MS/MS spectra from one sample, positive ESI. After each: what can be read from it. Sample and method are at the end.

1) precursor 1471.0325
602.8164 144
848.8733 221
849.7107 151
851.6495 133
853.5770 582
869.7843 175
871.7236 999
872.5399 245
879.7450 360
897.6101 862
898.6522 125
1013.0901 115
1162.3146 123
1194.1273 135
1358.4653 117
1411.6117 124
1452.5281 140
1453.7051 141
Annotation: Best ion formula, uncertain: C81H150NO17P2+. This scan alone may not settle the call. Some main peaks are unassigned, so the spectrum may be mixed. Eluted at 65.8 min.

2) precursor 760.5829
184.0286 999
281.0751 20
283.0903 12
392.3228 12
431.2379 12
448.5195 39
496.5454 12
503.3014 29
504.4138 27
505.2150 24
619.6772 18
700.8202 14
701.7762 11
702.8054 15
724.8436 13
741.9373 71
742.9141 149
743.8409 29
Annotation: Best ion formula, uncertain: C42H83NO8P+. This scan alone may not settle the call. (p = 0.84). Eluted at 65.9 min.
Peaks: 184.0286 C8H9O3P+•

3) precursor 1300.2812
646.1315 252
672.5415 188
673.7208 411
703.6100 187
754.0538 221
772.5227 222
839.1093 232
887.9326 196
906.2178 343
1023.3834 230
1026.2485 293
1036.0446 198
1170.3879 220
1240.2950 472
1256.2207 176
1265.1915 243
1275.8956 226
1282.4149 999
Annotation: Best ion formula, uncertain: C84H167N2O6+. Another ion of the same compound would help confirm this. Some main peaks are unassigned, so the spectrum may be mixed. Eluted at 65.4 min.

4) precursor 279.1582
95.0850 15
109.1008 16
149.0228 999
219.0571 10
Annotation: Tentatively Dibutyl phthalate, CCCCOC(=O)c1ccccc1C(=O)OCCCC or a related isomer (C16H22O4, [M+H]+). Likely class: Benzene and substituted derivatives. (p = 0.52). Eluted at 65.8 min.
Structure candidates for C16H22O4 [M+H]+, most likely first: Dibutyl phthalate, CCCCOC(=O)c1ccccc1C(=O)OCCCC, p=52%; Diisobutyl phthalate, CC(C)COC(=O)c1ccccc1C(=O)OCC(C)C, p=7%; MEHP, CCCCC(CC)COC(=O)c1ccccc1C(=O)O, p=5%; something else, p=36%
Peaks: 149.0228 C8H5O3+

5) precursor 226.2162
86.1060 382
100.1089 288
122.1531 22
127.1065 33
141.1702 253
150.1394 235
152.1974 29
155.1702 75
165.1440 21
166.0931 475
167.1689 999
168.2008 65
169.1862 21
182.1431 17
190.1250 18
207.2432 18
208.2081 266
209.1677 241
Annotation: Best ion formula, uncertain: C14H28NO+. Some main peaks are unassigned, so the spectrum may be mixed. Eluted at 65.5 min.

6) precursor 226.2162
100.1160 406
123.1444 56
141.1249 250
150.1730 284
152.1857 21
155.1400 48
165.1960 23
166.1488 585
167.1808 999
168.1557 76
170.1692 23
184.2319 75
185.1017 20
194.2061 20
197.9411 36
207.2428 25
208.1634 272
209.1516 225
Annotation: Best ion formula, uncertain: C14H28NO+. Some main peaks are unassigned, so the spectrum may be mixed. Eluted at 66.5 min.

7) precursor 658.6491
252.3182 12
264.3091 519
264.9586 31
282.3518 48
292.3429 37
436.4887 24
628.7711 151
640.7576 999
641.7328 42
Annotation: Ion formula C44H84NO2+; adduct and structure open. This scan alone may not settle the call. Some main peaks are unassigned, so the spectrum may be mixed. Eluted at 65.4 min.

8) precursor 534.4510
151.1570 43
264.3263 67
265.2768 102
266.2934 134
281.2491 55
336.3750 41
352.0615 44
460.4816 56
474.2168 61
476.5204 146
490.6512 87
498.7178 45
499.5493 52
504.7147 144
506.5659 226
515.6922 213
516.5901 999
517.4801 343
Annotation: Best ion formula, uncertain: C33H60NO4+. This scan alone may not settle the call. Eluted at 66.5 min.

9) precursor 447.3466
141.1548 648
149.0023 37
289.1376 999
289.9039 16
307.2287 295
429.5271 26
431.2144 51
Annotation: Best ion formula, uncertain: C28H47O4+. Some main peaks are unassigned, so the spectrum may be mixed. Eluted at 66.6 min.

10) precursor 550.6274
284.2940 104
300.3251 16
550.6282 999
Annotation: Best ion formula, uncertain: C38H80N+. This scan alone may not settle the call. Eluted at 65.6 min.

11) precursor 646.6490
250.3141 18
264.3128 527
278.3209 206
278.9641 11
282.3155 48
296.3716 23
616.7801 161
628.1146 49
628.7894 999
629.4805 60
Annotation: Ion formula C43H84NO2+; adduct and structure open. This scan alone may not settle the call. Some main peaks are unassigned, so the spectrum may be mixed. Eluted at 66.2 min.

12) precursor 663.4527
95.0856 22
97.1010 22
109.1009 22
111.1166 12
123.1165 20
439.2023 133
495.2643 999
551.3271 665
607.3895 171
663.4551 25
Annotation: Likely Tris(2,4-di-tert-butylphenyl)phosphate, CC(C)(C)c1ccc(OP(=O)(Oc2ccc(C(C)(C)C)cc2C(C)(C)C)Oc2ccc(C(C)(C)C)cc2C(C)(C)C)c(C(C)(C)C)c1 or a close isomer (C42H63O4P, [M+H]+). (p = 0.75). Eluted at 66.3 min.
Structure candidates for C42H63O4P [M+H]+, most likely first: Tris(2,4-di-tert-butylphenyl)phosphate, CC(C)(C)c1ccc(OP(=O)(Oc2ccc(C(C)(C)C)cc2C(C)(C)C)Oc2ccc(C(C)(C)C)cc2C(C)(C)C)c(C(C)(C)C)c1, p=40%; tris(3,5-ditert-butylphenyl) phosphate, CC(C)(C)c1cc(OP(=O)(Oc2cc(C(C)(C)C)cc(C(C)(C)C)c2)Oc2cc(C(C)(C)C)cc(C(C)(C)C)c2)cc(C(C)(C)C)c1, p=4%; something else, p=56%
Peaks: 439.2023 C26H32O4P+; 495.2643 C30H40O4P+; 551.3271 C34H48O4P+; 607.3895 C38H56O4P+ loss of C4H8; 663.4551 C42H64O4P+ (precursor)

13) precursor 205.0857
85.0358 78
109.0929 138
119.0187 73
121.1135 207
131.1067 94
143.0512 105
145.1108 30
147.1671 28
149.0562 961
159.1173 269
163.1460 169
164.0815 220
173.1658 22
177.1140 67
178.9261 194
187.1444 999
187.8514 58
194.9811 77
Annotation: Ion formula C12H13O3+; adduct and structure open. This scan alone may not settle the call. Some main peaks are unassigned, so the spectrum may be mixed. Eluted at 66.6 min.

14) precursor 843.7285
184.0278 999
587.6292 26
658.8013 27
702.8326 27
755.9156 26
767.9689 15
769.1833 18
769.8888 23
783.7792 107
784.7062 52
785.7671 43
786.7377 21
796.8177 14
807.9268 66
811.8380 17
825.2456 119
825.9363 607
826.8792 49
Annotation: Best ion formula, uncertain: C49H100N2O6P+. This scan alone may not settle the call. (p = 0.73). Eluted at 66.4 min.
Peaks: 184.0278 C8H9O3P+•

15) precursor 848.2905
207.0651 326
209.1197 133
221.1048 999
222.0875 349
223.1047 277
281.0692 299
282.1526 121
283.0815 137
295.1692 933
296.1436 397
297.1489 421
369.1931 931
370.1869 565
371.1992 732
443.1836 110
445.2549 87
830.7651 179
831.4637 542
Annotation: Reads as siloxane background ion. This scan alone may not settle the call. (p = 0.93). Eluted at 66.0 min.

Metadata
Organism: Homo sapiens
Instrument: LTQ Orbitrap Velos
Time: 48 h
Treatment: icMERS-CoV infection
Method: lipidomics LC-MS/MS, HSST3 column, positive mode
Material: primary lung fibroblasts
Title: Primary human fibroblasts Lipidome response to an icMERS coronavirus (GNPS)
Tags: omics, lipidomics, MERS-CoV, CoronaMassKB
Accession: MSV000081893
